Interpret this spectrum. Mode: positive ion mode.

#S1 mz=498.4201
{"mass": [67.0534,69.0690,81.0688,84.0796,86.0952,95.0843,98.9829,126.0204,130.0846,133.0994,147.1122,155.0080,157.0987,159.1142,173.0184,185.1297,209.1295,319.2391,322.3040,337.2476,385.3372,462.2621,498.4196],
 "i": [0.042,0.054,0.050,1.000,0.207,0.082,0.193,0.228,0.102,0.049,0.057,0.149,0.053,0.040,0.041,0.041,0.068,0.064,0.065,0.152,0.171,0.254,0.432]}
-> By mass alone: 147.1122 C6H15N2O2+, 69.0690 C5H9+. RT = 6.8 min

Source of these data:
Species: Mus musculus
MS platform: Q Exactive
Method: Q Exactive
Strain: C57BL/6J
Material: feces
Study: Hyperglycemic Gut Antibiotic Resilience
Keywords: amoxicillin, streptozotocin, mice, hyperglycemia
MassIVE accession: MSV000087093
